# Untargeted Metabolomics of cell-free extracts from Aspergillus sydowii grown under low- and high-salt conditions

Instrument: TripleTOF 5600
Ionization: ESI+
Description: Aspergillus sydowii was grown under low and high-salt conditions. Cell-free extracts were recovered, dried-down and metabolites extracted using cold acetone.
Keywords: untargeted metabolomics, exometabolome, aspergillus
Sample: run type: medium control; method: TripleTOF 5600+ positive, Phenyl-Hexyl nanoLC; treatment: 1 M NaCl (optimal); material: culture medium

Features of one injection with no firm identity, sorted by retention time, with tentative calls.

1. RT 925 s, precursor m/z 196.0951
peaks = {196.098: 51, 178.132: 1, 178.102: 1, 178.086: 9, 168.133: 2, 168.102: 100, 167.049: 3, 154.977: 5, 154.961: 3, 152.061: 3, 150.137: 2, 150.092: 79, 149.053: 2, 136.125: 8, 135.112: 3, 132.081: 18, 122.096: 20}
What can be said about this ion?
Ion C10H14NO3+, likely [M+H]+ of C10H13NO3; structure open. (p = 0.89).
Annotated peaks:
  122.096: C8H12N+ (C2H2O3 lost)
  132.081: C9H10N+ (CH2O2 + H2O lost)
  150.092: C9H12NO+ (CH2O2 lost)
  168.102: C9H14NO2+ (CO lost)
  178.086: C10H12NO2+ (H2O lost)
  196.098: C10H14NO3+ (precursor)

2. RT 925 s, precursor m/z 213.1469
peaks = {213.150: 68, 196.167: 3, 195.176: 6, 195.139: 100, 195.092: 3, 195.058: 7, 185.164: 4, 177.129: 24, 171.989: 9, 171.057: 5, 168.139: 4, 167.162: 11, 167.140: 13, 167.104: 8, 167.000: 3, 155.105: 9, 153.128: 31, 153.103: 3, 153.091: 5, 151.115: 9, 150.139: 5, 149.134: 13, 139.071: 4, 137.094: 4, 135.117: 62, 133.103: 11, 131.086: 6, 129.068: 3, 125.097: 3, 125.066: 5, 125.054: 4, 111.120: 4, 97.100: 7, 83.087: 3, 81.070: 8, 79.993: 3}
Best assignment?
[M+H]+ of C12H20O3; best candidate, uncertain: Dihydrojasmonic Acid, CCCCCC1C(=O)CCC1CC(=O)O. (p = 0.58).
Annotated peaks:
  81.070: C6H9+
  97.100: C7H13+
  131.086: C10H11+ (C2H10O3 lost)
  133.103: C10H13+ (C2H8O3 lost)
  135.117: C10H15+ (C2H6O3 lost)
  149.134: C11H17+ (CH2O2 + H2O lost)
  153.091: C9H13O2+ (C3H8O lost)
  153.128: C10H17O+ (C2H4O2 lost)
  177.129: C12H17O+ (2 H2O lost)
  195.139: C12H19O2+ (H2O lost)
  213.150: C12H21O3+ (precursor)
Possible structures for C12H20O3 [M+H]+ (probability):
  Dihydrojasmonic Acid, CCCCCC1C(=O)CCC1CC(=O)O, p=0.58
  not listed, p=0.42

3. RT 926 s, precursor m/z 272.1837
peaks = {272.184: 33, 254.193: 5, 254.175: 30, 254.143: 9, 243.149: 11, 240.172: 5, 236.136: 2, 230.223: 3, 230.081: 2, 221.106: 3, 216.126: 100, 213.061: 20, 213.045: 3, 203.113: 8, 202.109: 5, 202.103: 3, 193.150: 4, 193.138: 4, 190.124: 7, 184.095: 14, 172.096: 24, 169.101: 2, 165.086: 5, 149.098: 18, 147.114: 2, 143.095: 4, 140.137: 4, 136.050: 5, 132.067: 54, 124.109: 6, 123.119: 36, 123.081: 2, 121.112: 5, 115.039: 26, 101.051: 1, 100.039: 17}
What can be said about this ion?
Ion C14H26NO4+, likely [M+H]+ of C14H25NO4; structure open. (p = 0.84).
Annotated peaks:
  100.039: C4H6NO2+
  115.039: C5H7O3+
  123.119: C9H15+
  132.067: C5H10NO3+
  149.098: C10H13O+
  172.096: C8H14NO3+
  190.124: C12H16NO+ (C2H10O3 lost)
  202.109: C9H16NO4+ (C5H10 lost)
  216.126: C10H18NO4+ (C4H8 lost)
  254.175: C14H24NO3+ (H2O lost)
  272.184: C14H26NO4+ (precursor)

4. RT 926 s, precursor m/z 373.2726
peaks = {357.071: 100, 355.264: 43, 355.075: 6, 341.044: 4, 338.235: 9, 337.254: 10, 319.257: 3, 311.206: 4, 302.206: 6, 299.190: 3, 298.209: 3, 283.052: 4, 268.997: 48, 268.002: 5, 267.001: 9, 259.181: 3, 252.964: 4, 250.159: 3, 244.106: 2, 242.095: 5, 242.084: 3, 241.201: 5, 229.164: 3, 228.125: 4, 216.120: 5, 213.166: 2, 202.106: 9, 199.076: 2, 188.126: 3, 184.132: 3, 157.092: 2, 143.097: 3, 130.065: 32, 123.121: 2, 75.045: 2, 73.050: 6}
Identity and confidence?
Ion formula probably C24H37O3+. Much of the strong signal is not assigned to this ion.

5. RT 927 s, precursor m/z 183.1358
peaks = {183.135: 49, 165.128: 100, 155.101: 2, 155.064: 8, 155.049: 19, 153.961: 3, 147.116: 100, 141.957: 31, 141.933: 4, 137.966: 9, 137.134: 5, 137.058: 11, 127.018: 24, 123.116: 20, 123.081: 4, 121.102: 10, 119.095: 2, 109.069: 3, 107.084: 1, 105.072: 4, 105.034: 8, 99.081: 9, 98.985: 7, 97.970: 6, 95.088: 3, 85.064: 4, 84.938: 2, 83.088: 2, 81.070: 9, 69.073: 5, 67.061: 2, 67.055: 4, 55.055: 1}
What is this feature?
Ion C11H19O2+, likely [M+H]+ of C11H18O2; structure open. (p = 0.73).
Annotated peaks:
  81.070: C6H9+
  85.064: C5H9O+ (C6H10O lost)
  99.081: C6H11O+ (C5H8O lost)
  105.072: C8H9+ (C3H10O2 lost)
  121.102: C9H13+ (C2H6O2 lost)
  123.116: C9H15+ (C2H4O2 lost)
  137.134: C10H17+ (CH2O2 lost)
  147.116: C11H15+ (2 H2O lost)
  165.128: C11H17O+ (H2O lost)
Possible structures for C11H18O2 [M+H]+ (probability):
  6-(3-hexenyl)tetrahydro-2H-pyran-2-one, CCC=CCCC1CCCC(=O)O1, p=0.21
  5-[(E)-hept-2-enyl]oxolan-2-one, CCCCC=CCC1CCC(=O)O1, p=0.14
  not listed, p=0.65

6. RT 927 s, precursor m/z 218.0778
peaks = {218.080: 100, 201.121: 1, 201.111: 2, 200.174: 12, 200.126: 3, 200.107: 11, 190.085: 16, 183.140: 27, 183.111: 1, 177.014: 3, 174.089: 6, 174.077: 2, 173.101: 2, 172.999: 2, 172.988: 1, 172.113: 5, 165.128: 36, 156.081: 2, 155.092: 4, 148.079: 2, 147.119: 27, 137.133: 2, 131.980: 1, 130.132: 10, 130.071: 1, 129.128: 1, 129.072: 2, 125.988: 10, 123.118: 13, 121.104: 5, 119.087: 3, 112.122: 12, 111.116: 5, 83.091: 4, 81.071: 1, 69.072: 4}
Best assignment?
Ion formula C10H13NNaO3+; adduct and structure open. This ion alone may not settle the call.

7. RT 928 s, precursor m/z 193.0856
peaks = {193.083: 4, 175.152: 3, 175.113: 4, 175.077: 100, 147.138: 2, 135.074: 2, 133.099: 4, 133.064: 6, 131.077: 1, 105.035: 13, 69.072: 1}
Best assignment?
Ion C11H13O3+, likely [M+H]+ of C11H12O3; structure open. (p = 0.89).
Annotated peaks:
  105.035: C7H5O+ (C4H8O2 lost)
  133.064: C9H9O+ (C2H4O2 lost)
  175.077: C11H11O2+ (H2O lost)

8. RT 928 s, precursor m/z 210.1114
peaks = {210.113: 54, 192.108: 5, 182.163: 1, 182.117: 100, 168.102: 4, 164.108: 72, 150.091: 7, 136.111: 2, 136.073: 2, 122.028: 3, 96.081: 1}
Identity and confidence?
Ion formula probably C11H16NO3+. (p = 0.82).
Annotated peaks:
  150.091: C9H12NO+ (C2H4O2 lost)
  164.108: C10H14NO+ (CH2O2 lost)
  168.102: C9H14NO2+ (C2H2O lost)
  182.117: C10H16NO2+ (CO lost)
  210.113: C11H16NO3+ (precursor)

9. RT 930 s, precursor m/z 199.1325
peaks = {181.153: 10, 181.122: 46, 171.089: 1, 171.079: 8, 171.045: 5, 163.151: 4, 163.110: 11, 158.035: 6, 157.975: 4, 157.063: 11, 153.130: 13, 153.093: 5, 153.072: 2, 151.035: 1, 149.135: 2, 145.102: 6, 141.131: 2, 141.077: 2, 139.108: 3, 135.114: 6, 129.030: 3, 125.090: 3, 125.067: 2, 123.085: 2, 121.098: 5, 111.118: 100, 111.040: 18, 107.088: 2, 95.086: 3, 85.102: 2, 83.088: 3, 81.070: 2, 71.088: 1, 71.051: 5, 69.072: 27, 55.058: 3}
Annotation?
Ion formula C11H19O3+; adduct and structure open. A better scan would help confirm this. (p = 0.96).
Annotated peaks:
  69.072: C5H9+
  71.051: C4H7O+
  111.118: C8H15+ (C3H4O3 lost)
  145.102: C11H13+ (3 H2O lost)
  153.093: C9H13O2+ (C2H6O lost)
  153.130: C10H17O+ (CH2O2 lost)
  181.122: C11H17O2+ (H2O lost)

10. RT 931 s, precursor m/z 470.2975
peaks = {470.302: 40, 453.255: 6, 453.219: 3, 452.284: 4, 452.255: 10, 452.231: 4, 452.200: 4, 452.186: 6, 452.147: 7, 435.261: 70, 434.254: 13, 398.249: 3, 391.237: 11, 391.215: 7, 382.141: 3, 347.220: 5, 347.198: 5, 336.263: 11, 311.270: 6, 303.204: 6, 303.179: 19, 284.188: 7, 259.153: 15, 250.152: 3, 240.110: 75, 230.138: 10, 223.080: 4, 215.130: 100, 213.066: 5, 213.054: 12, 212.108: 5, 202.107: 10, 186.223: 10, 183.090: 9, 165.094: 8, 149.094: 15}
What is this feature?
Ion formula C21H44NO10+; adduct and structure open. A better scan would help confirm this. (p = 0.93).
Annotated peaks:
  186.223: C12H28N+
  202.107: C9H16NO4+
  212.108: C14H14NO+
  213.054: C13H9O3+
  215.130: C11H19O4+
  230.138: C11H20NO4+
  240.110: C8H18NO7+
  391.237: C19H35O8+ (C2H9NO2 lost)
  435.261: C21H39O9+ (H2O + NH3 lost)
  470.302: C21H44NO10+ (precursor)

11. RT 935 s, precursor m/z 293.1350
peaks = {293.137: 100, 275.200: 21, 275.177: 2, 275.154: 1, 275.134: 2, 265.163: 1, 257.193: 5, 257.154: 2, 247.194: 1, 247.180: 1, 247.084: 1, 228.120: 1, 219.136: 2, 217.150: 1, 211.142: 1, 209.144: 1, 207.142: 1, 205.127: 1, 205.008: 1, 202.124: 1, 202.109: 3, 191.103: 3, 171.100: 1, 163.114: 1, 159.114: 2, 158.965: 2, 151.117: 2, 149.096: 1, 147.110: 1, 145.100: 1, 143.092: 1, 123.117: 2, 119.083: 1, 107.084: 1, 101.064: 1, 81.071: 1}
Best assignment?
Ion formula C14H22NaO5+; adduct and structure open. This ion alone may not settle the call.

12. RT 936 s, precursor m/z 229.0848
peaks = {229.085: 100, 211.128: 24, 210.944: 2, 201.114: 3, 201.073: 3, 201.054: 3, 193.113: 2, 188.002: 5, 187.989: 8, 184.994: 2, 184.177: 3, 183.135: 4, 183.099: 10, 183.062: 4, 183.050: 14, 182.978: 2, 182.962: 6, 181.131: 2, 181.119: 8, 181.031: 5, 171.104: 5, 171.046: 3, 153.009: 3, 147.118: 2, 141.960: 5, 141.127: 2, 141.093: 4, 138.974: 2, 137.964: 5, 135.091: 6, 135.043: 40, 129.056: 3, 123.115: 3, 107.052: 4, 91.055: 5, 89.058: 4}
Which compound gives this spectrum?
Ion formula probably C14H13O3+. A better scan would help confirm this.

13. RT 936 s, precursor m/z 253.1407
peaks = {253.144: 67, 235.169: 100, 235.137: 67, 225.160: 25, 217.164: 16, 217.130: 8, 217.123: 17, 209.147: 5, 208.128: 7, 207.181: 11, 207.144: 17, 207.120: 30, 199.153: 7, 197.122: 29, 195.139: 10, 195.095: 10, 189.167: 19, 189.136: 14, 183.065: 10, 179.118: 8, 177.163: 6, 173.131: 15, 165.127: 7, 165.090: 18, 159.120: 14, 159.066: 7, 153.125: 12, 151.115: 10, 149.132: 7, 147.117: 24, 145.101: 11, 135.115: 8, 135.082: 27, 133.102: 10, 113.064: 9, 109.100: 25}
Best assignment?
Ion formula probably C14H21O4+. This ion alone may not settle the call. Much of the strong signal is not assigned to this ion.

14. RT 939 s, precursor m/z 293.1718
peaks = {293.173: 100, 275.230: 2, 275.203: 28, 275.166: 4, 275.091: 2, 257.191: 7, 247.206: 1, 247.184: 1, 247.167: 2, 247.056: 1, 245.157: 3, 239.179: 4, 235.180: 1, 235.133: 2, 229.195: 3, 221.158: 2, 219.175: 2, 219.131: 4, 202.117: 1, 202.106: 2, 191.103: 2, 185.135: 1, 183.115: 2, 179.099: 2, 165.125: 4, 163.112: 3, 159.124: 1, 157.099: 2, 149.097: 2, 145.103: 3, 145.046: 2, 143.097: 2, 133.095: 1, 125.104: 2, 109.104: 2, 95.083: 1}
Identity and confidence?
Ion formula probably C17H25O4+. A better scan would help confirm this.

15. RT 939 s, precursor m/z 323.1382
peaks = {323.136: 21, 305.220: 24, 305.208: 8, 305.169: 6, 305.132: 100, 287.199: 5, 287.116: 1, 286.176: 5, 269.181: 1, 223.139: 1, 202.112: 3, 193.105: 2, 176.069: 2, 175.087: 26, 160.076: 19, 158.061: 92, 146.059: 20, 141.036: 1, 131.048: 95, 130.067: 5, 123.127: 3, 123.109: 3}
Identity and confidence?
[M+H]+ of C19H18N2O3; best candidate, uncertain: O=C(C=Cc1ccccc1)NCCC1(O)C(=O)Nc2ccccc21. Class: Cinnamic acids and derivatives. (p = 0.67).
Annotated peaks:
  130.067: C9H8N+
  131.048: C4H7N2O3+
  158.061: C10H8NO+
  160.076: C10H10NO+
  175.087: C10H11N2O+
  305.132: C19H17N2O2+ (H2O lost)
Possible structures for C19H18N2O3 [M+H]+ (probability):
  O=C(C=Cc1ccccc1)NCCC1(O)C(=O)Nc2ccccc21, p=0.67
  not listed, p=0.33

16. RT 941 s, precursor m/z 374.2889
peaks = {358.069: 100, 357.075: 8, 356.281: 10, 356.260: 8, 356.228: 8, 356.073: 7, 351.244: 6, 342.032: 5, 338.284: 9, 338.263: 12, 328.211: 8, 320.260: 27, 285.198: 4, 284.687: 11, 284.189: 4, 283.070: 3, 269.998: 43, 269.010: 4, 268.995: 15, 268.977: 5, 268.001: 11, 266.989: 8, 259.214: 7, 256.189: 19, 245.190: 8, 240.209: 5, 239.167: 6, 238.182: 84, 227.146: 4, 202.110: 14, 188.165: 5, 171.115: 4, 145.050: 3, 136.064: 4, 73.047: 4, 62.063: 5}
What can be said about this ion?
Ion formula probably C20H40NO5+. This ion alone may not settle the call. Much of the strong signal is not assigned to this ion.
